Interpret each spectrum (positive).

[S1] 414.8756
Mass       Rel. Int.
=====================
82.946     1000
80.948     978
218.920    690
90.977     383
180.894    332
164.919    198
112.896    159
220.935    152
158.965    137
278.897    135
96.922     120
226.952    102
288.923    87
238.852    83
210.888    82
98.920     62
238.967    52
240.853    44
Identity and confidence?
Reads as inorganic or metal-containing ion. (p = 0.80). Elutes at 0.6 min.

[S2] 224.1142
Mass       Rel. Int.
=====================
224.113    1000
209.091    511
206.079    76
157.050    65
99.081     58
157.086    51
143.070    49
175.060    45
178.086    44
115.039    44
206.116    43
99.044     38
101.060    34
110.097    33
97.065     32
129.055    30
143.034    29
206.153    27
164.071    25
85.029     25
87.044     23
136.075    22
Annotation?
Fragments with one fitting formula: 101.060 C5H9O2+. No formula scored well. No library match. Elutes at 1.9 min.

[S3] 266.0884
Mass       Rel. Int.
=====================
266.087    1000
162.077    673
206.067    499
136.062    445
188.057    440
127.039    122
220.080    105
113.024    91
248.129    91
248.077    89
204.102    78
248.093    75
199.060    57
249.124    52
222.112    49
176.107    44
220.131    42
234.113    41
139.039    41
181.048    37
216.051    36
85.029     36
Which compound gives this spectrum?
Precursor loses C2H4O2 to 206.067. Fragments with one fitting formula: 136.062 C5H6N5+, 127.039 C6H7O3+, 113.024 C5H5O3+, 85.029 C4H5O2+. No formula scored well. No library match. Elutes at 2.2 min.

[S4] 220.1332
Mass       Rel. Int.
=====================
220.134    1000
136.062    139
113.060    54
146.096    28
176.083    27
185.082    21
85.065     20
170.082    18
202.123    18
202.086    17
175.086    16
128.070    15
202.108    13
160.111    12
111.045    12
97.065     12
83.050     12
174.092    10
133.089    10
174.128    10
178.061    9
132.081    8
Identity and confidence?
C13H18NO2+; most likely C13H17NO2 as [M+H]+. No structure assigned. Elutes at 2.4 min.

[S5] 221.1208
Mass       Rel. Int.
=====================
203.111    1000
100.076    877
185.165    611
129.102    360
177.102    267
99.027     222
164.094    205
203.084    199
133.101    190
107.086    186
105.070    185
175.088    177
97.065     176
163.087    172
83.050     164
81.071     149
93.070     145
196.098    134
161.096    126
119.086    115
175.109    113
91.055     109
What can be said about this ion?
Precursor loses H2O to 203.111. No formula scored well. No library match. Elutes at 2.6 min.

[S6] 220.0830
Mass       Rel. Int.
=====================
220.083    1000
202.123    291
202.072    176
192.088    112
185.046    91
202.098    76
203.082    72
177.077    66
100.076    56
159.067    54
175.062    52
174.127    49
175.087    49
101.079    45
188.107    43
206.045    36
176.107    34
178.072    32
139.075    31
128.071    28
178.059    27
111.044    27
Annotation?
Composition C9H10N5O2+; not identified further. Elutes at 3.2 min.

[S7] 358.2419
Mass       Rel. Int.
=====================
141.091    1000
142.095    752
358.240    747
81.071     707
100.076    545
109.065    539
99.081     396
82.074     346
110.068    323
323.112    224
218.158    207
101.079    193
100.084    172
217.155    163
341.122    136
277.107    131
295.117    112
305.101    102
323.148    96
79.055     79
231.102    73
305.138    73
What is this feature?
Fragments with one fitting formula: 141.091 C8H13O2+, 109.065 C7H9O+, 100.076 C5H10NO+, 99.081 C6H11O+, 81.071 C6H9+, 79.055 C6H7+. No formula scored well. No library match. Elutes at 4.1 min.

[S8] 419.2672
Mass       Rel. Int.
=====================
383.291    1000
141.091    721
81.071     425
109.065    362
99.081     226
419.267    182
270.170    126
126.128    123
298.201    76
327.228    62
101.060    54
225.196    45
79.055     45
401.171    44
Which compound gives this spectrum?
Precursor loses HCl to 383.291. Fragments with one fitting formula: 141.091 C8H13O2+, 126.128 C8H16N+, 109.065 C7H9O+, 101.060 C5H9O2+, 99.081 C6H11O+, 81.071 C6H9+. No formula scored well. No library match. Elutes at 4.3 min.

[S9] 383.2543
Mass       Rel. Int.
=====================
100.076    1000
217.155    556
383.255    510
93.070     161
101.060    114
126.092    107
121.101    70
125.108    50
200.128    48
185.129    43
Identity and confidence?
Candidate ion formulas, none certain: C20H35N2O5+, score 0.67. The first would be C20H34N2O5 as [M+H]+. Under C20H35N2O5+: fragment formulas: 217.155 C10H21N2O3+, 200.128 C10H18NO3+, 185.129 C9H17N2O2+, 126.092 C7H12NO+, 125.108 C7H13N2+, 121.101 C9H13+, 101.060 C5H9O2+, 100.076 C5H10NO+, 93.070 C7H9+. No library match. Elutes at 4.8 min.

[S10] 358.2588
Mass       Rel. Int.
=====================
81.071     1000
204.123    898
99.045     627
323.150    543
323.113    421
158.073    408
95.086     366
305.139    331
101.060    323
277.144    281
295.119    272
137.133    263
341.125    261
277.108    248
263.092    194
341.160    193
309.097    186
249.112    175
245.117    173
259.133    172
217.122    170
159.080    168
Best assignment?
Best ion formula, uncertain: C19H36NO5+. Some main peaks are unassigned, so the spectrum may be mixed. Elutes at 5.2 min.

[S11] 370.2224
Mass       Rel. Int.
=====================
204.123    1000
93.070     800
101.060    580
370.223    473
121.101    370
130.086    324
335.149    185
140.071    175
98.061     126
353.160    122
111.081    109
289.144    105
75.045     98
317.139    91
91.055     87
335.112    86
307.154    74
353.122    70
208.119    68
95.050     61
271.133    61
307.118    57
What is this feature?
Best ion formula, uncertain: C19H32NO6+. This spectrum alone may not be enough to confirm it. (p = 0.68). Elutes at 5.3 min.
Assigned peaks: m/z 75.045 C3H7O2+; m/z 91.055 C7H7+; m/z 93.070 C7H9+; m/z 95.050 C6H7O+; m/z 101.060 C5H9O2+; m/z 111.081 C7H11O+; m/z 121.101 C9H13+; m/z 204.123 C9H18NO4+; m/z 208.119 C8H18NO5+; m/z 271.133 C17H19O3+ (C2H13NO3 lost); m/z 289.144 C17H21O4+ (C2H11NO2 lost); m/z 307.154 C17H23O5+ (C2H9NO lost); m/z 370.223 C19H32NO6+ (precursor)

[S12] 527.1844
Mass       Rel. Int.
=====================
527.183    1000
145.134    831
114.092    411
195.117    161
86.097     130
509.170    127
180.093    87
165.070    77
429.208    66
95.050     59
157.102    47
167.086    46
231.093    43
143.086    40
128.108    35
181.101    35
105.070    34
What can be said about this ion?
Candidate ion formulas, none certain: C27H31N2O7S+, score 0.71. Under C27H31N2O7S+: fragment formulas: 157.102 C12H13+, 145.134 C7H17N2O+, 143.086 C11H11+, 128.108 C7H14NO+, 114.092 C6H12NO+, 105.070 C8H9+, 95.050 C6H7O+, 86.097 C5H12N+. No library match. Elutes at 6.0 min.

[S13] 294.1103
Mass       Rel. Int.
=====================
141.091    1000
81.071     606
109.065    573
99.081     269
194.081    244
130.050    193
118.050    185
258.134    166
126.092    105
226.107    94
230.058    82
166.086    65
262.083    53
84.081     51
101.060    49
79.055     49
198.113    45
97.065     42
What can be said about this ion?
Best ion formula, uncertain: C13H21KNO4+. Another ion of the same compound would help confirm this. (p = 0.60). Elutes at 6.1 min.
Assigned peaks: m/z 79.055 C6H7+; m/z 81.071 C6H9+; m/z 84.081 C5H10N+; m/z 97.065 C6H9O+; m/z 99.081 C6H11O+; m/z 101.060 C5H9O2+; m/z 109.065 C7H9O+; m/z 118.050 C4H8NO3+; m/z 126.092 C7H12NO+; m/z 130.050 C5H8NO3+; m/z 141.091 C8H13O2+; m/z 166.086 C9H12NO2+; m/z 194.081 C10H12NO3+; m/z 198.113 C10H16NO3+ (C3H5KO lost); m/z 226.107 C11H16NO4+ (C2H5K lost); m/z 230.058 C11H13KNO2+ (C2H8O2 lost)

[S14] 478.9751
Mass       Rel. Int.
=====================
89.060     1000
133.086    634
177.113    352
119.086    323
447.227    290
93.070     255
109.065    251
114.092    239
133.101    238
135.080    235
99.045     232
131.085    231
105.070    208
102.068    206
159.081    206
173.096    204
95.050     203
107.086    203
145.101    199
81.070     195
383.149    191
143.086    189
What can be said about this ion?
Fragments with one fitting formula: 143.086 C11H11+, 131.085 C10H11+, 119.086 C9H11+, 114.092 C6H12NO+, 109.065 C7H9O+, 107.086 C8H11+, 105.070 C8H9+, 99.045 C5H7O2+, 95.050 C6H7O+, 93.070 C7H9+, 89.060 C4H9O2+, 81.070 C6H9+. No formula scored well. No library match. Elutes at 6.2 min.

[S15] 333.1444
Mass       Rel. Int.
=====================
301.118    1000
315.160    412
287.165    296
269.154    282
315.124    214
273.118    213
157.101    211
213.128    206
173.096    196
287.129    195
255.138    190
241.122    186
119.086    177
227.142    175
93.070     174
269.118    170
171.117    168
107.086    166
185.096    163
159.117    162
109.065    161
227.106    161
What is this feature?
C17H21N2O5+; most likely C17H20N2O5 as [M+H]+. No structure assigned. A better scan would help confirm this. (p = 0.79). Elutes at 6.4 min.
Assigned peaks: m/z 93.070 C7H9+; m/z 107.086 C8H11+; m/z 109.065 C7H9O+; m/z 119.086 C9H11+; m/z 157.101 C12H13+; m/z 159.117 C12H15+; m/z 171.117 C13H15+; m/z 173.096 C12H13O+; m/z 185.096 C13H13O+; m/z 213.128 C15H17O+; m/z 301.118 C16H17N2O4+ (CH4O lost)

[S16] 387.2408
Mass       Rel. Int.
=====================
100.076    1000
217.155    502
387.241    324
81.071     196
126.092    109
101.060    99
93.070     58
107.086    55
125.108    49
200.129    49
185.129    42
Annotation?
Fragments with one fitting formula: 126.092 C7H12NO+, 107.086 C8H11+, 101.060 C5H9O2+, 100.076 C5H10NO+, 93.070 C7H9+, 81.071 C6H9+. No formula scored well. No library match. Elutes at 6.8 min.

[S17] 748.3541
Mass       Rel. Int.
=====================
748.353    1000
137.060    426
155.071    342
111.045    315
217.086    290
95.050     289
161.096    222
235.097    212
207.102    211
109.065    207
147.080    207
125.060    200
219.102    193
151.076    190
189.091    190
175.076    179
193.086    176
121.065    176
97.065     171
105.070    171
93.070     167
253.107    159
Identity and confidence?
Candidate ion formulas, none certain: C38H54NO14+, score 0.51. Under C38H54NO14+: fragments: 253.107 C13H17O5+, 235.097 C13H15O4+, 219.102 C13H15O3+, 217.086 C13H13O3+, 207.102 C12H15O3+, 193.086 C11H13O3+, 189.091 C12H13O2+, 175.076 C11H11O2+, 161.096 C11H13O+, 155.071 C8H11O3+, 151.076 C9H11O2+, 147.080 C10H11O+, 137.060 C8H9O2+, 125.060 C7H9O2+, 121.065 C8H9O+, 111.045 C6H7O2+, 109.065 C7H9O+, 105.070 C8H9+, 97.065 C6H9O+, 95.050 C6H7O+, 93.070 C7H9+. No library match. Elutes at 7.2 min.

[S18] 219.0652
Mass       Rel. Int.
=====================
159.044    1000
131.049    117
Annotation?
C12H11O4+; most likely C12H10O4 as [M+H]+. No structure assigned. (p = 0.84). Elutes at 7.3 min.
Assigned peaks: m/z 131.049 C9H7O+ (C3H4O3 lost); m/z 159.044 C10H7O2+ (C2H4O2 lost)

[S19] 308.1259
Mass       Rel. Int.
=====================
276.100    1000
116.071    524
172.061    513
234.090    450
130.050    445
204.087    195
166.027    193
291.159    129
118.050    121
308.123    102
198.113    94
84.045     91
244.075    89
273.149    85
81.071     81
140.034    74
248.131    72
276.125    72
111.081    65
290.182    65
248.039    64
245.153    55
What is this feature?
Precursor loses CH4O to 276.100. Fragments with one fitting formula: 140.034 C6H6NO3+, 130.050 C5H8NO3+, 118.050 C4H8NO3+, 116.071 C5H10NO2+, 111.081 C7H11O+, 84.045 C4H6NO+, 81.071 C6H9+. No formula scored well. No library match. Elutes at 7.5 min.

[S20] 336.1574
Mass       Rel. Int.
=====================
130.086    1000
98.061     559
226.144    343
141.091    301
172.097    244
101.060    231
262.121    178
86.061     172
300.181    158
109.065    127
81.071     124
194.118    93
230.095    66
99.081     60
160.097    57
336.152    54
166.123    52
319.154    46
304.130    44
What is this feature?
Candidate ion formulas, none certain: C14H27NO6P+, score 0.62. The first would be C14H26NO6P as [M+H]+. Under C14H27NO6P+: assigned ions: 262.121 C11H21NO4P+, 230.095 C10H17NO3P+, 226.144 C12H20NO3+, 194.118 C11H16NO2+, 172.097 C8H14NO3+, 166.123 C10H16NO+, 160.097 C7H14NO3+, 141.091 C8H13O2+, 130.086 C6H12NO2+, 109.065 C7H9O+, 101.060 C5H9O2+, 99.081 C6H11O+, 98.061 C5H8NO+, 86.061 C4H8NO+, 81.071 C6H9+. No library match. Elutes at 7.6 min.

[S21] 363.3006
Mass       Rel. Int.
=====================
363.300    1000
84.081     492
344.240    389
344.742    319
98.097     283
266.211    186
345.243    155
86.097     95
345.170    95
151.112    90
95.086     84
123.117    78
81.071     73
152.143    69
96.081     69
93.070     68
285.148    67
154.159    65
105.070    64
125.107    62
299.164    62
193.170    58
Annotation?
Fragments with one fitting formula: 154.159 C10H20N+, 152.143 C10H18N+, 125.107 C7H13N2+, 123.117 C9H15+, 105.070 C8H9+, 98.097 C6H12N+, 96.081 C6H10N+, 95.086 C7H11+, 93.070 C7H9+, 86.097 C5H12N+, 84.081 C5H10N+, 81.071 C6H9+. No formula scored well. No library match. Elutes at 7.7 min.

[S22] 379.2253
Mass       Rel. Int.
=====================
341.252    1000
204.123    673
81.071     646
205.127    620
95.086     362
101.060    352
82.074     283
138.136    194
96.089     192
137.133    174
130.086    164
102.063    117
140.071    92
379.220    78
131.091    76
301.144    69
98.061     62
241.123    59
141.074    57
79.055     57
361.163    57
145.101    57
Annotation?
Fragments with one fitting formula: 137.133 C10H17+, 130.086 C6H12NO2+, 101.060 C5H9O2+, 98.061 C5H8NO+, 95.086 C7H11+, 81.071 C6H9+, 79.055 C6H7+. No formula scored well. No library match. Elutes at 7.9 min.

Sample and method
Source given for the study: environmental samples
Instrument: Q Exactive
Preparation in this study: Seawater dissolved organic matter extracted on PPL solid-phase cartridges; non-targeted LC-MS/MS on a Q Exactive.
Extract: PPL solid-phase extraction
Material: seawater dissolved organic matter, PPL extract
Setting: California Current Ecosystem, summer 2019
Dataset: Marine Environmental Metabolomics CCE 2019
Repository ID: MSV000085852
